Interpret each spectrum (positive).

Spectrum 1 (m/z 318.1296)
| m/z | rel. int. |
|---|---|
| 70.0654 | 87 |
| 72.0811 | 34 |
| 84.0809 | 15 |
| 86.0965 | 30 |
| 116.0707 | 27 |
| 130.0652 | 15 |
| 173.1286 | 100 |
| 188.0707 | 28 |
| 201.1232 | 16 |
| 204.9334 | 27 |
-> Ranked ion formulas (unconfirmed): C12H20N3O7+, score 0.65. If right, neutral C12H19N3O7, [M+H]+. Assuming C12H20N3O7+: assigned ions: 201.1232 C9H17N2O3+, 188.0707 C11H10NO2+, 173.1286 C8H17N2O2+, 130.0652 C9H8N+, 116.0707 C5H10NO2+, 86.0965 C5H12N+, 84.0809 C5H10N+, 72.0811 C4H10N+, 70.0654 C4H8N+. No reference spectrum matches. Retention time: 105 s.

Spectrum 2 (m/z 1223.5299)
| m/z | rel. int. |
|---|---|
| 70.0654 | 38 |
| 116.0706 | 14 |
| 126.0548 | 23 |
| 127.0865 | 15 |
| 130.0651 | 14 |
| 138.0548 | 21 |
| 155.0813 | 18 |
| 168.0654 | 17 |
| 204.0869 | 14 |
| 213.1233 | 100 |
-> Fragments with one fitting formula: 168.0654 C8H10NO3+, 138.0548 C7H8NO2+, 130.0651 C9H8N+, 127.0865 C6H11N2O+, 126.0548 C6H8NO2+, 116.0706 C5H10NO2+, 70.0654 C4H8N+. Formula: undetermined. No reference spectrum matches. Retention time: 160 s.

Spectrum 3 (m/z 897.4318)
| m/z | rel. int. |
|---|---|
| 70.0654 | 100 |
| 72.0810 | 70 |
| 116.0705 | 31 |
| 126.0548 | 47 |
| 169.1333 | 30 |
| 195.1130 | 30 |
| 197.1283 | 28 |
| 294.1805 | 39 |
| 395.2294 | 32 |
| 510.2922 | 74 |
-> Fragments with one fitting formula: 126.0548 C6H8NO2+, 116.0705 C5H10NO2+, 72.0810 C4H10N+, 70.0654 C4H8N+. Formula: undetermined. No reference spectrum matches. Retention time: 143 s.

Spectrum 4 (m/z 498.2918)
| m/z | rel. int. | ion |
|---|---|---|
| 70.0653 | 100 | C4H8N+ |
| 116.0705 | 40 | C5H10NO2+ |
| 159.1127 | 17 | C7H15N2O2+ |
| 169.1334 | 79 | C9H17N2O+ |
| 183.1490 | 16 | C10H19N2O+ |
| 187.1076 | 8 | C8H15N2O3+ |
| 197.1282 | 67 | C10H17N2O2+ |
| 211.1439 | 13 | C11H19N2O2+ |
| 284.1596 | 9 | C13H22N3O4+ |
| 312.1907 | 19 | C15H26N3O4+ |
-> C23H40N5O7+; most likely C23H39N5O7 as [M+H]+. No structure assigned. Retention time: 157 s.
Ranked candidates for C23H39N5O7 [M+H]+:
  CC(C)C(NC(=O)C1CCCN1)C(=O)NC(C(=O)NC(CO)C(=O)N1CCCC1C(=O)O)C(C)C (in silico) (0.11)
  CC(C)CC(NC(=O)C1CCCN1)C(=O)NC(C(=O)NC(C)C(=O)N1CCCC1C(=O)O)C(C)O (in silico) (0.03)
  other (0.86)

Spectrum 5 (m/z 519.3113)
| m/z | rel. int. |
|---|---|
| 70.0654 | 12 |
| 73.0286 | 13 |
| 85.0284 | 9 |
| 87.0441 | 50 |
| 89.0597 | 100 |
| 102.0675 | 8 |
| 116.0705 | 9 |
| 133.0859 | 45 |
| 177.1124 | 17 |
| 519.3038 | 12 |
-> Fragments with one fitting formula: 116.0705 C5H10NO2+, 89.0597 C4H9O2+, 87.0441 C4H7O2+, 85.0284 C4H5O2+, 73.0286 C3H5O2+, 70.0654 C4H8N+. Formula: undetermined. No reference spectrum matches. Retention time: 222 s.

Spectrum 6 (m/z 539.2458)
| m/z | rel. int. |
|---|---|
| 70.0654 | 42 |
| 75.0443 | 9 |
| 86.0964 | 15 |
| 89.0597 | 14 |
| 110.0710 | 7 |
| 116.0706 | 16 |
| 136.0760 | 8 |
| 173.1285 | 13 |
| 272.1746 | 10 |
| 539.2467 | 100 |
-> Fragments with one fitting formula: 173.1285 C8H17N2O2+, 136.0760 C8H10NO+, 116.0706 C5H10NO2+, 110.0710 C5H8N3+, 89.0597 C4H9O2+, 86.0964 C5H12N+, 75.0443 C3H7O2+, 70.0654 C4H8N+. Formula: undetermined. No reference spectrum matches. Retention time: 190 s.

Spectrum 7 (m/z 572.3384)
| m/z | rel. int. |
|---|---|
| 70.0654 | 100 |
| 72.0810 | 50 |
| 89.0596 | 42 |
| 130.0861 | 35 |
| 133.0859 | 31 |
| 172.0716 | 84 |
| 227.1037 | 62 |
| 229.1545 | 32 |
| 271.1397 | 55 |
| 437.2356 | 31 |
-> Fragments with one fitting formula: 89.0596 C4H9O2+, 72.0810 C4H10N+, 70.0654 C4H8N+. Formula: undetermined. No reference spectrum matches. Retention time: 154 s.

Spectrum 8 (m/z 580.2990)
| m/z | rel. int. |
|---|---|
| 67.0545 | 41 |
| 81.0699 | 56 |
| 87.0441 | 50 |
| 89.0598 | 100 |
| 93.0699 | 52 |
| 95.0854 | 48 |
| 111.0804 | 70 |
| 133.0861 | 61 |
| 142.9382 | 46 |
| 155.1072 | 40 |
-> Fragments with one fitting formula: 155.1072 C9H15O2+, 111.0804 C7H11O+, 95.0854 C7H11+, 93.0699 C7H9+, 89.0598 C4H9O2+, 87.0441 C4H7O2+, 81.0699 C6H9+, 67.0545 C5H7+. Formula: undetermined. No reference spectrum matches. Retention time: 300 s.

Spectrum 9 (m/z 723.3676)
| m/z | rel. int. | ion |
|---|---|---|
| 70.0654 | 100 | C4H8N+ |
| 116.0707 | 31 | C5H10NO2+ |
| 126.0550 | 21 | C6H8NO2+ |
| 138.0551 | 29 | C7H8NO2+ |
| 141.1022 | 77 | C7H13N2O+ |
| 169.0972 | 77 | C8H13N2O2+ |
| 185.0917 | 7 | C8H13N2O3+ |
| 204.0870 | 7 |  |
| 351.1664 | 6 |  |
| 440.2140 | 7 |  |
-> Best ion formula, uncertain: C32H51N8O11+. Retention time: 115 s.

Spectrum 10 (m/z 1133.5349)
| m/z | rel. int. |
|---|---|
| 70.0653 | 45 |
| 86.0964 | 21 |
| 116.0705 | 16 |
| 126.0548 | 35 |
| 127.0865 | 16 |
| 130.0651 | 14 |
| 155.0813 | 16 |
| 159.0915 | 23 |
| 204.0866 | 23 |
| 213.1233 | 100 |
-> Fragments with one fitting formula: 159.0915 C10H11N2+, 130.0651 C9H8N+, 127.0865 C6H11N2O+, 116.0705 C5H10NO2+, 86.0964 C5H12N+, 70.0653 C4H8N+. Formula: undetermined. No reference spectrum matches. Retention time: 186 s.

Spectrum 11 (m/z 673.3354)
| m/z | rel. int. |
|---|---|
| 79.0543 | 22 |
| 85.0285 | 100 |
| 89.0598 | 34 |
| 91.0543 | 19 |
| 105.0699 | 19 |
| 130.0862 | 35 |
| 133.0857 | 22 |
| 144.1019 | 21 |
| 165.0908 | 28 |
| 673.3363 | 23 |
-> Fragments with one fitting formula: 144.1019 C7H14NO2+, 130.0862 C6H12NO2+, 105.0699 C8H9+, 91.0543 C7H7+, 89.0598 C4H9O2+, 85.0285 C4H5O2+, 79.0543 C6H7+. Formula: undetermined. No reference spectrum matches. Retention time: 258 s.

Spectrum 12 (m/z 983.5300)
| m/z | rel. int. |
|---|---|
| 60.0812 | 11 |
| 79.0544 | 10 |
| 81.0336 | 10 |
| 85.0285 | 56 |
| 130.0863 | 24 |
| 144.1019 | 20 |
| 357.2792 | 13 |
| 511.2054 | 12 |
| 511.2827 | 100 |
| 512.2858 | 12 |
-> Fragments with one fitting formula: 144.1019 C7H14NO2+, 130.0863 C6H12NO2+, 85.0285 C4H5O2+, 81.0336 C5H5O+, 79.0544 C6H7+, 60.0812 C3H10N+. Formula: undetermined. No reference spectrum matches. Retention time: 277 s.

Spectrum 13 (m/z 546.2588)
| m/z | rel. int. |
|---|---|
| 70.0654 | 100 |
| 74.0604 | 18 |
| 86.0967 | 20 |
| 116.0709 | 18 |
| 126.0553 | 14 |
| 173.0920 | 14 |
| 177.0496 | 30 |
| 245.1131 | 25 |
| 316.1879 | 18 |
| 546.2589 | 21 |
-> Fragments with one fitting formula: 173.0920 C7H13N2O3+, 126.0553 C6H8NO2+, 116.0709 C5H10NO2+, 86.0967 C5H12N+, 74.0604 C3H8NO+, 70.0654 C4H8N+. Formula: undetermined. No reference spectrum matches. Retention time: 104 s.

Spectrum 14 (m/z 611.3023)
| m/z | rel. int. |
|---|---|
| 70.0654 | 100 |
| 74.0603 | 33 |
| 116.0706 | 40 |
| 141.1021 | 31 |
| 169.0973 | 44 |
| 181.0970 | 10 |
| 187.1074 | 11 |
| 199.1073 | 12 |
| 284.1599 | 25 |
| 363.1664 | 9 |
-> Fragments with one fitting formula: 141.1021 C7H13N2O+, 116.0706 C5H10NO2+, 74.0603 C3H8NO+, 70.0654 C4H8N+. Formula: undetermined. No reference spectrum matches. Retention time: 88 s.

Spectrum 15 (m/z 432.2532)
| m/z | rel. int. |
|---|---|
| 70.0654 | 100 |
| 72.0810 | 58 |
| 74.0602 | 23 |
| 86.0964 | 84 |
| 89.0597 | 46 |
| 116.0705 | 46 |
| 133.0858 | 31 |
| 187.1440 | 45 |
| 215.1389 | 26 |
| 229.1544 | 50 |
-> Fragments with one fitting formula: 116.0705 C5H10NO2+, 89.0597 C4H9O2+, 86.0964 C5H12N+, 74.0602 C3H8NO+, 72.0810 C4H10N+, 70.0654 C4H8N+. Formula: undetermined. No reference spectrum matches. Retention time: 120 s.

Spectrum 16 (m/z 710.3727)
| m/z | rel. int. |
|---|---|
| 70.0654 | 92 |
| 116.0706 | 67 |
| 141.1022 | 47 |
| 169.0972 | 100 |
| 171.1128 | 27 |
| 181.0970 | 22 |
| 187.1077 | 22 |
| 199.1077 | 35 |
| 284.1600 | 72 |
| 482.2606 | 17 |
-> Fragments with one fitting formula: 171.1128 C8H15N2O2+, 169.0972 C8H13N2O2+, 141.1022 C7H13N2O+, 116.0706 C5H10NO2+, 70.0654 C4H8N+. Formula: undetermined. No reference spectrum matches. Retention time: 109 s.

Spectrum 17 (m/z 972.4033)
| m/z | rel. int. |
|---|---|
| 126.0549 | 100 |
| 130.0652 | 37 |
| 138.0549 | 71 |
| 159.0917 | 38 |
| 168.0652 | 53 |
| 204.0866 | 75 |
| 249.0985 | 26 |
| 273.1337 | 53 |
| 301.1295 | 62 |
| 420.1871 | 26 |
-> Fragments with one fitting formula: 159.0917 C10H11N2+, 138.0549 C7H8NO2+, 130.0652 C9H8N+, 126.0549 C6H8NO2+. Formula: undetermined. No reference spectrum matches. Retention time: 120 s.

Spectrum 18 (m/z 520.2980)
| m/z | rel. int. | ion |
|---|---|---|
| 70.0654 | 5 | C4H8N+ |
| 74.0602 | 11 | C3H8NO+ |
| 86.0964 | 100 | C5H12N+ |
| 173.1283 | 76 | C8H17N2O2+ |
| 187.1439 | 13 | C9H19N2O2+ |
| 201.1231 | 51 | C9H17N2O3+ |
| 207.0975 | 15 | C7H15N2O5+ |
| 215.1390 | 23 | C10H19N2O3+ |
| 284.1594 | 5 | C13H22N3O4+ |
| 314.2063 | 9 | C15H28N3O4+ |
-> C22H42N5O9+; most likely C22H41N5O9 as [M+H]+. No structure assigned. Retention time: 130 s.

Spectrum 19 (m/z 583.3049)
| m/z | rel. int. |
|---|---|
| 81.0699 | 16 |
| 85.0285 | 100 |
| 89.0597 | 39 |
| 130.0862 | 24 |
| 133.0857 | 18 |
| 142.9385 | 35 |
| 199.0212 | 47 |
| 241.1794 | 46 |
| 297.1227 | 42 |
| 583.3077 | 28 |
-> Fragments with one fitting formula: 130.0862 C6H12NO2+, 89.0597 C4H9O2+, 85.0285 C4H5O2+, 81.0699 C6H9+. Formula: undetermined. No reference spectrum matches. Retention time: 303 s.

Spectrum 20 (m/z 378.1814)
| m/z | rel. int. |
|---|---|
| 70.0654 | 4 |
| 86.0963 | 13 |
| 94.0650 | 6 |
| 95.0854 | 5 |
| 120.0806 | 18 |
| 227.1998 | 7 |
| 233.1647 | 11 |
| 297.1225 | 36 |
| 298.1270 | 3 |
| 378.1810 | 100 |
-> Fragments with one fitting formula: 120.0806 C8H10N+, 95.0854 C7H11+, 94.0650 C6H8N+, 86.0963 C5H12N+, 70.0654 C4H8N+. Ranked ion formulas (unconfirmed): C22H24N3O3+, score 0.28. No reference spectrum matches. Retention time: 244 s.

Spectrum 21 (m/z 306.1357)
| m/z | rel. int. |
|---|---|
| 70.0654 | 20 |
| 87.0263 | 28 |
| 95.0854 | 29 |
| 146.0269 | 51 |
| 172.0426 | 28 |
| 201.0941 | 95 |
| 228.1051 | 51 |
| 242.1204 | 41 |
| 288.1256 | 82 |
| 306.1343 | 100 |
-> Losses from the precursor: H2O to 288.1256, CH2O2 + H2O to 242.1204. Ranked ion formulas (unconfirmed): C13H24NO5S+, score 0.86. If right, neutral C13H23NO5S, [M+H]+. Assuming C13H24NO5S+: fragment formulas: 288.1256 C13H22NO4S+, 242.1204 C12H20NO2S+, 228.1051 C11H18NO2S+, 201.0941 C10H17O2S+, 172.0426 C7H10NO2S+, 146.0269 C5H8NO2S+, 95.0854 C7H11+, 87.0263 C4H7S+, 70.0654 C4H8N+. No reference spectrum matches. Retention time: 188 s.

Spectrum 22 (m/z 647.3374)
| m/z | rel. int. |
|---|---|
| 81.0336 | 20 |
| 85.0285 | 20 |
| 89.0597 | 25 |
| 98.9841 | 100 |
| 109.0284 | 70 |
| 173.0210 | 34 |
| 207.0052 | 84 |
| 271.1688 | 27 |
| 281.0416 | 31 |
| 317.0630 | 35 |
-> Fragments with one fitting formula: 109.0284 C6H5O2+, 89.0597 C4H9O2+, 85.0285 C4H5O2+, 81.0336 C5H5O+. Ranked ion formulas (unconfirmed): C33H52NaO11+, score 0.12. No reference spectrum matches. Retention time: 340 s.

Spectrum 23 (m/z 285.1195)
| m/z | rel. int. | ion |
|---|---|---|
| 70.0654 | 46 | C4H8N+ |
| 86.0964 | 34 | C5H12N+ |
| 89.0596 | 24 |  |
| 116.0705 | 34 | C5H10NO2+ |
| 138.0529 | 25 | C5H9NNaO2+ |
| 183.0776 | 22 | C11H12NaO+ |
| 188.0681 | 88 | C9H11NNaO2+ (loss of C5H7NO) |
| 205.0909 | 37 |  |
| 244.9359 | 31 |  |
| 285.1200 | 100 | precursor |
-> Best ion formula, uncertain: C14H18N2NaO3+. Likely class: Carboxylic acids and derivatives. This scan alone may not settle the call. Retention time: 128 s.
Ranked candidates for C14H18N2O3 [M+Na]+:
  Prolylyphenylalanine, O=C(O)C(Cc1ccccc1)NC(=O)C1CCCN1 (0.13)
  other (0.87)

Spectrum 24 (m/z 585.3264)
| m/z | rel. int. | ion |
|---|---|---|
| 89.0597 | 19 | C4H9O2+ |
| 133.0859 | 10 |  |
| 147.1167 | 10 | C11H15+ |
| 159.1169 | 23 | C12H15+ |
| 161.1324 | 13 | C12H17+ |
| 199.1326 | 19 | C11H19O3+ |
| 337.2522 | 17 |  |
| 355.2632 | 100 | C24H35O2+ |
| 356.2666 | 12 |  |
| 373.2738 | 49 | C24H37O3+ |
-> C30H49O11+; most likely C30H48O11 as [M+H]+. No structure assigned. Retention time: 260 s.
Ranked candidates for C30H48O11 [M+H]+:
  hyocholate 6-O-(beta-glucuronate), CC(CCC(=O)O)C1CCC2C3C(O)C(OC4OC(C(=O)O)C(O)C(O)C4O)C4CC(O)CCC4(C)C3CCC12C (0.08)
  CC(CCC(=O)O)C1CCC2C3C(OC4OC(C(=O)O)C(O)C(O)C4O)C(O)C4CC(O)CCC4(C)C3CCC12C (0.06)
  other (0.86)

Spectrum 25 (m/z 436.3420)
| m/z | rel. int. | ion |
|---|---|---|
| 199.1482 | 32 | C15H19+ |
| 299.1383 | 100 |  |
| 347.2736 | 55 | C26H35+ (loss of H11NO4) |
| 364.3000 | 32 | C26H38N+ (loss of H8O4) |
| 365.2831 | 56 | C26H37O+ (loss of H9NO3) |
| 377.1571 | 23 |  |
| 382.3108 | 41 | C26H40NO+ (loss of 3 H2O) |
| 400.3211 | 44 | C26H42NO2+ (loss of 2 H2O) |
| 418.3316 | 65 | C26H44NO3+ (loss of H2O) |
| 436.3416 | 24 | precursor |
-> C26H46NO4+; most likely C26H45NO4 as [M+H]+. No structure assigned. Likely class: Steroids and steroid derivatives. Retention time: 271 s.

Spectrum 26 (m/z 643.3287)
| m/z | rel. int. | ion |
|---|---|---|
| 70.0654 | 100 | C4H8N+ |
| 74.0602 | 27 | C3H8NO+ |
| 116.0706 | 55 | C5H10NO2+ |
| 171.1127 | 51 | C8H15N2O2+ |
| 173.1283 | 85 | C8H17N2O2+ |
| 199.1075 | 79 | C9H15N2O3+ |
| 201.1232 | 33 | C9H17N2O3+ |
| 217.1190 | 24 |  |
| 227.1031 | 17 |  |
| 314.1700 | 47 | C14H24N3O5+ |
-> Best ion formula, uncertain: C28H47N6O11+. Retention time: 121 s.
Ranked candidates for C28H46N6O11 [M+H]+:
  CC(N)C(=O)NC(CCC(=O)O)C(=O)NC(CCC(=O)O)C(=O)N1CCCC1C(=O)NC(C(=O)NC(C(=O)O)C(C)C)C(C)C (0.14)
  CCC(C)C(NC(=O)C(CC(=O)O)NC(=O)C(NC(=O)C1CCCN1C(=O)C(N)CCC(=O)O)C(C)CC)C(=O)NCC(=O)O (0.08)
  other (0.78)

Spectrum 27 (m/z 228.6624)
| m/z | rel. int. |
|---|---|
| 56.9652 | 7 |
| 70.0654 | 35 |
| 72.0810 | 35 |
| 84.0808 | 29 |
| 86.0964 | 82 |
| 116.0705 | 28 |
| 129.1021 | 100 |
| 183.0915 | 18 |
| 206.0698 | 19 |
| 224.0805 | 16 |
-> Formula: undetermined. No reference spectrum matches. Retention time: 129 s.

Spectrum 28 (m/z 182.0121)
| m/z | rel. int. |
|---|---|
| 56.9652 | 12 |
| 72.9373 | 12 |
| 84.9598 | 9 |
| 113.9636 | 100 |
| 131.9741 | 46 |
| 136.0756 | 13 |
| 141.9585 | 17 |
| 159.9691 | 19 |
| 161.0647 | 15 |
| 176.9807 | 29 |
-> Formula: undetermined. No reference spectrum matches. Retention time: 119 s.

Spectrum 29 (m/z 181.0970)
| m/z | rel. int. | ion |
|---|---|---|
| 72.0810 | 46 | C4H10N+ |
| 84.0808 | 84 | C5H10N+ (loss of C4H3NO2) |
| 86.0965 | 51 |  |
| 129.1021 | 32 |  |
| 152.0944 | 34 | C8H12N2O+• |
| 153.1022 | 48 | C8H13N2O+ (loss of CO) |
| 163.0860 | 23 | C9H11N2O+ (loss of H2O) |
| 174.9848 | 88 |  |
| 176.9805 | 42 |  |
| 181.0969 | 100 | precursor |
-> Ion formula C9H13N2O2+; adduct and structure open. Retention time: 152 s.

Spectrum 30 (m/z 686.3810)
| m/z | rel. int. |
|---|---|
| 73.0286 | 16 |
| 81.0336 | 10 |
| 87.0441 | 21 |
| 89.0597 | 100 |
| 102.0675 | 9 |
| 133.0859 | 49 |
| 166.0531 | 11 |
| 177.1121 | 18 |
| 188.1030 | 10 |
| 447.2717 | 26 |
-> Fragments with one fitting formula: 89.0597 C4H9O2+, 87.0441 C4H7O2+, 81.0336 C5H5O+, 73.0286 C3H5O2+. Formula: undetermined. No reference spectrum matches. Retention time: 251 s.

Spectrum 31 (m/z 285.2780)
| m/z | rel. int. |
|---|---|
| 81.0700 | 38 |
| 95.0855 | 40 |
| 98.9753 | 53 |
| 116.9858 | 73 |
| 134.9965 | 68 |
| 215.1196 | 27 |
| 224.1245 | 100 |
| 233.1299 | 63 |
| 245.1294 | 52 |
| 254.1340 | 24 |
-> Fragments with one fitting formula: 81.0700 C6H9+. Formula: undetermined. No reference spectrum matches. Retention time: 332 s.

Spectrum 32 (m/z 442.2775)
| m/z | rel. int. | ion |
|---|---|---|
| 70.0654 | 83 | C4H8N+ |
| 73.0286 | 18 | C3H5O2+ |
| 86.0964 | 22 | C5H12N+ |
| 116.0705 | 25 | C5H10NO2+ |
| 126.0550 | 23 | C6H8NO2+ |
| 197.1033 | 78 | C8H13N4O2+ |
| 214.1301 | 34 | C8H16N5O2+ |
| 229.1546 | 40 | C11H21N2O3+ |
| 280.1751 | 24 | C13H22N5O2+ |
| 442.2782 | 100 | precursor |
-> C19H36N7O5+; most likely C19H35N7O5 as [M+H]+. No structure assigned. Likely class: Polypeptides. Retention time: 112 s.

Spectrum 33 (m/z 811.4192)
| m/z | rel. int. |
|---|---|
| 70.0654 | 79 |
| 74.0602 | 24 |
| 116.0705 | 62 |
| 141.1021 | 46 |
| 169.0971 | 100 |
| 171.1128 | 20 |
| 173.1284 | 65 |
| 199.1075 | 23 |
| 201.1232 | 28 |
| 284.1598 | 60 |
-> Fragments with one fitting formula: 173.1284 C8H17N2O2+, 171.1128 C8H15N2O2+, 141.1021 C7H13N2O+, 116.0705 C5H10NO2+, 74.0602 C3H8NO+, 70.0654 C4H8N+. Formula: undetermined. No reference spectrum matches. Retention time: 142 s.

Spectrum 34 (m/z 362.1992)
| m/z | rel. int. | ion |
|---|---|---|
| 81.0700 | 89 | C6H9+ |
| 88.0393 | 54 | C3H6NO2+ |
| 93.0699 | 54 | C7H9+ |
| 95.0856 | 100 | C7H11+ |
| 107.0855 | 65 | C8H11+ |
| 109.1011 | 72 | C8H13+ |
| 120.0116 | 61 | C3H6NO2S+ |
| 121.1012 | 62 | C9H13+ |
| 122.0271 | 78 | C3H8NO2S+ |
| 165.1276 | 48 | C11H17O+ |
-> Best ion formula, uncertain: C17H32NO5S+. Retention time: 286 s.

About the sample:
Organism or sample type: Homo sapiens
Acquired on: Q Exactive
Study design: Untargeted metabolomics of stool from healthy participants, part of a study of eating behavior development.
Clinical group: healthy
Method: C18 RP-UHPLC, Q Exactive, positive mode
Extract: ethanol-water (9:1)
Material: stool
Data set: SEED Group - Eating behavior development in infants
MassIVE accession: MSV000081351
